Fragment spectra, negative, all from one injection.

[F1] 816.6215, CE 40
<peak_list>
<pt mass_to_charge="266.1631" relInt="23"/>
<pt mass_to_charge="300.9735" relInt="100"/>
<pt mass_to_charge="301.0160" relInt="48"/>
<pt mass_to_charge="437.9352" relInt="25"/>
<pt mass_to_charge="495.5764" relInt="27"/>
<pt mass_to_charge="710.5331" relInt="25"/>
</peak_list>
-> Tentative composition C45H86NO11-. Another ion of the same compound would help confirm this. It comes off at 586 s.

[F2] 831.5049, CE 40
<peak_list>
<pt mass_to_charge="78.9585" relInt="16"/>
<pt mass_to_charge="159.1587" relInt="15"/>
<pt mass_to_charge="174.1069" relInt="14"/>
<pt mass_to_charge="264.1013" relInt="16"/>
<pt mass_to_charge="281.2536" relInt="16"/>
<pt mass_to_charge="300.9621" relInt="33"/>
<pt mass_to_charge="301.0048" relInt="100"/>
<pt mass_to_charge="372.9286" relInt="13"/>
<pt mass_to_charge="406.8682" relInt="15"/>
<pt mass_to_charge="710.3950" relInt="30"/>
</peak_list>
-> Tentative composition C43H76O13P-. A better scan would help confirm this. It comes off at 586 s.
Fragment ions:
- 78.9585: O3P-
- 710.3950: C34H63O13P-•

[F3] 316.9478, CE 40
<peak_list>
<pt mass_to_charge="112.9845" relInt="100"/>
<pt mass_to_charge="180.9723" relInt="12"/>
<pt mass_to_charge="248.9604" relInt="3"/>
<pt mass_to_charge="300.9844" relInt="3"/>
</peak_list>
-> Reads as salt cluster ion (C5HO6F6Na2-). It comes off at 587 s.

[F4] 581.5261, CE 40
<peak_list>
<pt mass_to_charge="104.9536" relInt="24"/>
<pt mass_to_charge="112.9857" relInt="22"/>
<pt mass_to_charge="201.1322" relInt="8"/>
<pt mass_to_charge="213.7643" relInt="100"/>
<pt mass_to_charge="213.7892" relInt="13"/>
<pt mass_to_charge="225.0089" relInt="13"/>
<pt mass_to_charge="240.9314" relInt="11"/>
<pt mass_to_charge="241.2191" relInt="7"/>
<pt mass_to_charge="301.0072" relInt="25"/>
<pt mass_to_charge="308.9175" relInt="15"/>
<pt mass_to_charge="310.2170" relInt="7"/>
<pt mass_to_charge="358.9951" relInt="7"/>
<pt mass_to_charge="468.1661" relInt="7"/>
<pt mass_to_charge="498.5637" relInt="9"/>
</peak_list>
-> Reads as inorganic or metal-containing ion. A better scan would help confirm this. It comes off at 588 s.

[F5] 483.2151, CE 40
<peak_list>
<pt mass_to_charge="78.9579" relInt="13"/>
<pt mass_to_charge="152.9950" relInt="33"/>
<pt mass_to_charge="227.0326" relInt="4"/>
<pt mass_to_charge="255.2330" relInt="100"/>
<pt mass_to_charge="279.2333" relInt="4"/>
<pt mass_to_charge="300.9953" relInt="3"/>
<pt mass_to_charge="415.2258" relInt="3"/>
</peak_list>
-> Tentative composition C22H37NaO8P-. Another ion of the same compound would help confirm this. The spectrum may be mixed. It comes off at 588 s.

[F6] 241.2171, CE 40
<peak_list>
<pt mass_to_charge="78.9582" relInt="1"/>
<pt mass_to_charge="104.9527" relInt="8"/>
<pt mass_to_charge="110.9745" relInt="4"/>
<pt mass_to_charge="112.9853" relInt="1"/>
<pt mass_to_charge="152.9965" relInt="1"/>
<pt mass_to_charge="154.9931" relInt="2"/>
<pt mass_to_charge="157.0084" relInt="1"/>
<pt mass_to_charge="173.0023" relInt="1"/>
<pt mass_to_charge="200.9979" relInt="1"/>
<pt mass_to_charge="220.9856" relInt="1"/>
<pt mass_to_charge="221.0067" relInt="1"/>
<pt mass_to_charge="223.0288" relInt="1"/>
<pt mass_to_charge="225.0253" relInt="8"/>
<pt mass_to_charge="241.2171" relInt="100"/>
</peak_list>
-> The ion is C15H29O2-. A better scan would help confirm this. It comes off at 588 s.

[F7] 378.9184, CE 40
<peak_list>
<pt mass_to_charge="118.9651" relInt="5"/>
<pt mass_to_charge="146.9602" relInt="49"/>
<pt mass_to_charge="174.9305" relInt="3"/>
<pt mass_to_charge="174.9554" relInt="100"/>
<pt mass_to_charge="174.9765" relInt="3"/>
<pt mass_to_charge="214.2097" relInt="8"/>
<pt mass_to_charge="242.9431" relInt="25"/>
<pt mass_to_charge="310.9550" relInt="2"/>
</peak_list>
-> Reads as inorganic or metal-containing ion. It comes off at 589 s.

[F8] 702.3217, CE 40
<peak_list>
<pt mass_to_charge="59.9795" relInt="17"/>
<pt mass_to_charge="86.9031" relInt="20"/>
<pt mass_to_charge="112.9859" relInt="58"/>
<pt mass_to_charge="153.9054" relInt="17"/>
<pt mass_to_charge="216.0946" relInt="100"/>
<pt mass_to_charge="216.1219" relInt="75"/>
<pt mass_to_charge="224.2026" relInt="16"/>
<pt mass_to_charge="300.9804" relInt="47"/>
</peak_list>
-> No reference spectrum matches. Formula candidates: C42H47F3NO3S- (score 0.09, explains 66%). It comes off at 589 s.

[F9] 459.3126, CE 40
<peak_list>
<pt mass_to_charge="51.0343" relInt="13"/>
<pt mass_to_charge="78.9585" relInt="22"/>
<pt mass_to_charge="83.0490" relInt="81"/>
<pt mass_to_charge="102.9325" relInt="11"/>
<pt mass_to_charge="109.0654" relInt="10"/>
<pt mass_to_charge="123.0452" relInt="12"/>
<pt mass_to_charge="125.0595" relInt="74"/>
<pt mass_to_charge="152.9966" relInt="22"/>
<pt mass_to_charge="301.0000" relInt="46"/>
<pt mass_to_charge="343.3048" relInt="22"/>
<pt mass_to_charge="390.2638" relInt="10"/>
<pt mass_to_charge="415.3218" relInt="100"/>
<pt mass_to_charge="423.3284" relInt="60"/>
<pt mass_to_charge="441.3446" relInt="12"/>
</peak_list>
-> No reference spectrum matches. No formula scored well. It comes off at 590 s.

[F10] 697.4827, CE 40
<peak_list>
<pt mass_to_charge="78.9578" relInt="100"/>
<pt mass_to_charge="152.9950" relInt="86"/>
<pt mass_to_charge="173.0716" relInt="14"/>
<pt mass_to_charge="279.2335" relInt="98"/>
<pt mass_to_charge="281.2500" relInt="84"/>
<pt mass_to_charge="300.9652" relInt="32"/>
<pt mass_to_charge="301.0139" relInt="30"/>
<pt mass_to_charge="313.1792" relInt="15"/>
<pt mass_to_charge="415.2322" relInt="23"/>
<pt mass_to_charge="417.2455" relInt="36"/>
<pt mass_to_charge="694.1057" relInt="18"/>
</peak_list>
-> Likely formula C39H71O8P ([M-H]-, ion C39H70O8P-). It comes off at 590 s.

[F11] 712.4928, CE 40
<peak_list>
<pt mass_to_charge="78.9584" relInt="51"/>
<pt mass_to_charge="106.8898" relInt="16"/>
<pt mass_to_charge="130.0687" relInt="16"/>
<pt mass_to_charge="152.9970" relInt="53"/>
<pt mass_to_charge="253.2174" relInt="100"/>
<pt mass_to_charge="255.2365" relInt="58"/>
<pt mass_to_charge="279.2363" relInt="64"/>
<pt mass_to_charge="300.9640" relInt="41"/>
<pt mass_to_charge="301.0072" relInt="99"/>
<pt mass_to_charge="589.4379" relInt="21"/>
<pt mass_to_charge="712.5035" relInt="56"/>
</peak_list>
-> The ion is C39H71NO8P-. It comes off at 591 s.

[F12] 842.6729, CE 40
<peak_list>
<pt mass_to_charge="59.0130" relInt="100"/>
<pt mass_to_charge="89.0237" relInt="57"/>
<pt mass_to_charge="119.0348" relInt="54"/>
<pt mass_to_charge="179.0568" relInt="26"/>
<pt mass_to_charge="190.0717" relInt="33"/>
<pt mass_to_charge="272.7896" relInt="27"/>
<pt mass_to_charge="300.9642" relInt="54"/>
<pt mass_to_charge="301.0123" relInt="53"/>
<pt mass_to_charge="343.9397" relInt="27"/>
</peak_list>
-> Likely formula C48H93NO10 ([M-H]-, ion C48H92NO10-). It comes off at 591 s.
Fragment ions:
- 59.0130: C2H3O2-
- 89.0237: C3H5O3-
- 119.0348: C4H7O4-
- 179.0568: C9H9NO3-•
- 190.0717: C7H12NO5-

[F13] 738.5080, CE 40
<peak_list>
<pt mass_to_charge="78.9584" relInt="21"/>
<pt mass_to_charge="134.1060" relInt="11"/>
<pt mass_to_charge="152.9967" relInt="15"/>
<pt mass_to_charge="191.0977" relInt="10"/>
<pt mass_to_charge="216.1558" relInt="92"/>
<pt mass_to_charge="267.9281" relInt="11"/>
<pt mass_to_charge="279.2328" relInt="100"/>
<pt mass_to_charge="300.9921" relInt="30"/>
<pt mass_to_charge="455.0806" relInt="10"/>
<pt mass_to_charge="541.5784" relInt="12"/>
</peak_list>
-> Tentative composition C41H73NO8P-. It comes off at 591 s.

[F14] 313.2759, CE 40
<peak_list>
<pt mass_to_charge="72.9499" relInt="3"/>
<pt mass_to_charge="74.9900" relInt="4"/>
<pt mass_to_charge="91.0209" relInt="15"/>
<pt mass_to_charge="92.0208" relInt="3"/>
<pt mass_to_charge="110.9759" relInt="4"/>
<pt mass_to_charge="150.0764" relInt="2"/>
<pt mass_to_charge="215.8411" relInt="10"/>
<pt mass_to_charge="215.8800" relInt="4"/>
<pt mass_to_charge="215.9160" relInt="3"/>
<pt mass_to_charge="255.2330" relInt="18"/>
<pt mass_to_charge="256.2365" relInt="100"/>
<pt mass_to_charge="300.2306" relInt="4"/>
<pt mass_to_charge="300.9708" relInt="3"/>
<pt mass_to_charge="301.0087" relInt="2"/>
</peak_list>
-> The ion is C19H37O3-. A better scan would help confirm this. Some main peaks are unassigned, so the spectrum may be mixed. It comes off at 591 s.

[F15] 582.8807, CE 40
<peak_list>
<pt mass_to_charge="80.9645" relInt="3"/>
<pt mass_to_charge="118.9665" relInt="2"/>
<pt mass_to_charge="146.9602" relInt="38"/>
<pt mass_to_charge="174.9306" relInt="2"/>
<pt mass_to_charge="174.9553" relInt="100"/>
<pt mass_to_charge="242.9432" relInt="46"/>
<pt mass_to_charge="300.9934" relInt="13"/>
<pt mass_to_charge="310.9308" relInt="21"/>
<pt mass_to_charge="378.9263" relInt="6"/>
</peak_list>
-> Reads as inorganic or metal-containing ion. It comes off at 591 s.

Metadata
Source: Triticum aestivum
MS platform: Thermo Q Exactive HF-X Orbitrap
Study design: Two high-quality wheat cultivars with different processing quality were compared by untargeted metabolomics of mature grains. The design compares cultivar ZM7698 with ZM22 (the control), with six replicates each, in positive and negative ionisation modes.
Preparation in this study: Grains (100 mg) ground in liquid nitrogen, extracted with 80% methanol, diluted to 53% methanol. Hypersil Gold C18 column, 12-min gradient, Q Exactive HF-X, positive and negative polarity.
This injection: strain: Zhengmai 7698; extract: 80% methanol; method: negative polarity, C18; material: grain
Dataset: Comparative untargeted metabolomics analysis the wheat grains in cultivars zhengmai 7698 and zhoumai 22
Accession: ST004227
